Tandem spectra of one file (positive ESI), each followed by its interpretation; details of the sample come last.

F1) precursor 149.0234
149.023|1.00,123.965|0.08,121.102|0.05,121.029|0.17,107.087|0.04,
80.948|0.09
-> Tentative composition C8H5O3+. Elutes at 513 s.

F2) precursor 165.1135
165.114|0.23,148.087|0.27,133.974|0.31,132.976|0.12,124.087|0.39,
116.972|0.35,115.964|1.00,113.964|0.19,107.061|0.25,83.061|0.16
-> Tentative composition C8H13N4+. Much of the strong signal is not assigned to this ion. Elutes at 458 s.

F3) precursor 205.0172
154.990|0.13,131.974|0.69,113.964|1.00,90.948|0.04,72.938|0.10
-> Reads as inorganic or metal-containing ion. Estimated probability 0.80. Elutes at 454 s.

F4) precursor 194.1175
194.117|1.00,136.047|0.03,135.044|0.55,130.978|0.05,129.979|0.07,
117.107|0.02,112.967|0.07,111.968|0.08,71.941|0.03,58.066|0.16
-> Composition C11H16NO2+; not identified further. This scan alone may not settle the call. Estimated probability 0.97. Elutes at 487 s.
Peak assignments: 194.117: C11H16NO2+ (precursor); 135.044: C8H7O2+ loss of C3H9N; 58.066: C3H8N+
Structure candidates for C11H16NO2 [M]+, most likely first: (4-carboxyphenyl)methyl-trimethylazanium, C[N+](C)(C)Cc1ccc(C(=O)O)cc1: 0.47; other: 0.53

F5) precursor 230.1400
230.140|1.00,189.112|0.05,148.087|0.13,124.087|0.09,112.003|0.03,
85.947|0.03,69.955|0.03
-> Composition C12H16N5+; not identified further. This scan alone may not settle the call. Estimated probability 0.97. Elutes at 500 s.
Peak assignments: 230.140: C12H16N5+ (precursor); 148.087: C8H10N3+ loss of C4H6N2; 124.087: C6H10N3+

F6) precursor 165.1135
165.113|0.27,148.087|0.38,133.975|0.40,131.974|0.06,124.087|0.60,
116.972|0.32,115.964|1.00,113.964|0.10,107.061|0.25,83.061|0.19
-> Tentative composition C8H13N4+. Much of the strong signal is not assigned to this ion. Elutes at 488 s.

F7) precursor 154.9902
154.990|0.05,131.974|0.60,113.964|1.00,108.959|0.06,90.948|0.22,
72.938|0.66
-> Reads as inorganic or metal-containing ion. Estimated probability 0.80. Elutes at 488 s.

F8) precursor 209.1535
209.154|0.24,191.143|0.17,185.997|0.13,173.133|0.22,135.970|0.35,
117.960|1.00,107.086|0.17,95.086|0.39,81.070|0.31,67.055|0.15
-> Composition C13H21O2+; not identified further. Estimated probability 0.99. Elutes at 491 s.
Peak assignments: 209.154: C13H21O2+ (precursor); 191.143: C13H19O+ loss of H2O; 173.133: C13H17+ loss of 2 H2O; 107.086: C8H11+; 95.086: C7H11+; 81.070: C6H9+; 67.055: C5H7+

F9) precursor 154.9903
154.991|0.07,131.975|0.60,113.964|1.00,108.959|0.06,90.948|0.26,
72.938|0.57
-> Reads as inorganic or metal-containing ion. Estimated probability 0.80. Elutes at 520 s.

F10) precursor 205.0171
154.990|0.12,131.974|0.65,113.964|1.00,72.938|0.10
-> Reads as inorganic or metal-containing ion. Estimated probability 0.80. Elutes at 485 s.

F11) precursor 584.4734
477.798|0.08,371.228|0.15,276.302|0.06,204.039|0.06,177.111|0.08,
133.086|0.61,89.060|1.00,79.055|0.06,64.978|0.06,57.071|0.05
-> [M+NH4]+ of C30H62O9; a weak lead is CCCCCCCCCCCCCCOCCOCCOCCOCCOCCOCCOCCOCCO or something close to it. Class: Organooxygen compounds. Estimated probability 0.59. Elutes at 462 s.
Peak assignments: 371.228: C16H35O9+; 133.086: C6H13O3+; 89.060: C4H9O2+; 57.071: C4H9+
Structure candidates for C30H62O9 [M+NH4]+, most likely first: CCCCCCCCCCCCCCOCCOCCOCCOCCOCCOCCOCCOCCO: 0.59; other: 0.41

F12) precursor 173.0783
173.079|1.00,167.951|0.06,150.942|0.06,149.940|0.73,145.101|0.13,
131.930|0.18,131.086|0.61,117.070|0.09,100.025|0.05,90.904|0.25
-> Reads as inorganic or metal-containing ion. This scan alone may not settle the call. Estimated probability 0.78. Elutes at 491 s.

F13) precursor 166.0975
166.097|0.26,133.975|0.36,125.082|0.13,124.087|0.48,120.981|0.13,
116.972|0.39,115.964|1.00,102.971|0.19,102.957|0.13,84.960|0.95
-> Tentative composition C8H12N3O+. Much of the strong signal is not assigned to this ion. Elutes at 477 s.

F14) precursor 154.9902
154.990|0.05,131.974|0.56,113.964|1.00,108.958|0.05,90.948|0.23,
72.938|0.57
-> Reads as inorganic or metal-containing ion. Estimated probability 0.80. Elutes at 458 s.

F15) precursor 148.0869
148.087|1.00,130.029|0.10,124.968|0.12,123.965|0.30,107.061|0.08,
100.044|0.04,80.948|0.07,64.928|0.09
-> Tentative composition C8H10N3+. Elutes at 496 s.

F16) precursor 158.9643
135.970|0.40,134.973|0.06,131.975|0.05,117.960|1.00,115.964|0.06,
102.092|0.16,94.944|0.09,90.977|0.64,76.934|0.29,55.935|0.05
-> Reads as inorganic or metal-containing ion. Estimated probability 0.80. Elutes at 468 s.

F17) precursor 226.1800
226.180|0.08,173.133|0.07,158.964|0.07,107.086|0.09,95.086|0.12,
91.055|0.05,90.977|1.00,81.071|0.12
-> Tentative composition C13H24NO2+. Much of the strong signal is not assigned to this ion. Elutes at 492 s.

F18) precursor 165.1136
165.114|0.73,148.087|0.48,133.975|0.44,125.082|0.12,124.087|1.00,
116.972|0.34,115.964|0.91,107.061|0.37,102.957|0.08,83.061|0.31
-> Tentative composition C8H13N4+. Estimated probability 0.88. Elutes at 518 s.
Peak assignments: 165.114: C8H13N4+ (precursor); 148.087: C8H10N3+ loss of NH3; 125.082: C5H9N4+ loss of C3H4; 124.087: C6H10N3+ loss of C2H3N; 107.061: C6H7N2+ loss of C2H6N2; 83.061: C4H7N2+ loss of C4H6N2

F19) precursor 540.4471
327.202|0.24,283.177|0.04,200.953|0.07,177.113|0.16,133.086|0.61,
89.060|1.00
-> [M+NH4]+ of C28H58O8; a weak lead is CCCCCCCCCCCCCCOCCOCCOCCOCCOCCOCCOCCO or something close to it. Class: Organooxygen compounds. Estimated probability 0.60. Elutes at 464 s.
Peak assignments: 327.202: C14H31O8+
Structure candidates for C28H58O8 [M+NH4]+, most likely first: CCCCCCCCCCCCCCOCCOCCOCCOCCOCCOCCOCCO: 0.60; other: 0.40

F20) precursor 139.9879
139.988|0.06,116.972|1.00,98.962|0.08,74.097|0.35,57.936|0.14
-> Reads as inorganic or metal-containing ion. This scan alone may not settle the call. Estimated probability 0.78. Elutes at 516 s.

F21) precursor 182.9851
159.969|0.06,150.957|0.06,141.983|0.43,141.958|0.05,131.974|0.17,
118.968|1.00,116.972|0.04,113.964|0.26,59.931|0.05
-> Reads as inorganic or metal-containing ion. Estimated probability 0.80. Elutes at 458 s.

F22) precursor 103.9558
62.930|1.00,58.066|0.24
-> Reads as inorganic or metal-containing ion. This scan alone may not settle the call. Estimated probability 0.76. Elutes at 504 s.

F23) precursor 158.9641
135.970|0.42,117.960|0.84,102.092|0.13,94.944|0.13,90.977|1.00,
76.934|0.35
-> Reads as inorganic or metal-containing ion. Estimated probability 0.80. Elutes at 498 s.

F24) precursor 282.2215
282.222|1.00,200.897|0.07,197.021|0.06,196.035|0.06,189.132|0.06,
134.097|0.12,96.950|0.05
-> Likely formula C20H27N ([M+H]+, ion C20H28N+). Elutes at 488 s.

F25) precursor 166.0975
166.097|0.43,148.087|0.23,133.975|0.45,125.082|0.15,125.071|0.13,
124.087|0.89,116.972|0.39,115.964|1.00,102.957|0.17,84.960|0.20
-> Composition C8H12N3O+; not identified further. This scan alone may not settle the call. Much of the strong signal is not assigned to this ion. Elutes at 509 s.

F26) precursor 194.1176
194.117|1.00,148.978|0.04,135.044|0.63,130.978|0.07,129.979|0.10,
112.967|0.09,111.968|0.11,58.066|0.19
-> Tentatively (4-carboxyphenyl)methyl-trimethylazanium, C[N+](C)(C)Cc1ccc(C(=O)O)cc1 (C11H16NO2, [M]+). Estimated probability 0.52. Elutes at 457 s.
Peak assignments: 194.117: C11H16NO2+ (precursor); 135.044: C8H7O2+ loss of C3H9N; 58.066: C3H8N+
Structure candidates for C11H16NO2 [M]+, most likely first: (4-carboxyphenyl)methyl-trimethylazanium, C[N+](C)(C)Cc1ccc(C(=O)O)cc1: 0.52; other: 0.48

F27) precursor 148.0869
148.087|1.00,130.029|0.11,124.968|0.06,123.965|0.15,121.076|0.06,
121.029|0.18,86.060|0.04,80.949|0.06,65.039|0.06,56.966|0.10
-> Tentative composition C8H10N3+. Elutes at 465 s.

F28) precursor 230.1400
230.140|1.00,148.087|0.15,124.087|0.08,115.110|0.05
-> Tentative composition C12H16N5+. Estimated probability 0.81. Elutes at 470 s.
Peak assignments: 230.140: C12H16N5+ (precursor); 148.087: C8H10N3+ loss of C4H6N2; 124.087: C6H10N3+

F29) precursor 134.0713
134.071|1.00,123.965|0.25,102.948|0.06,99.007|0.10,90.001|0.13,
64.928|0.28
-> Composition C7H8N3+; not identified further. This scan alone may not settle the call. Elutes at 519 s.

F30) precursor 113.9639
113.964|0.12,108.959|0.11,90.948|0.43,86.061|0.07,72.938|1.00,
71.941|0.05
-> Reads as iron adduct ion (FeC2H4NO+). Estimated probability 0.97. Elutes at 505 s.

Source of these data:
Mass spectrometer: Q Exactive
Run type: blank
Method: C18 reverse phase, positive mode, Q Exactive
Title: ONR Primary - Stool and Plasma
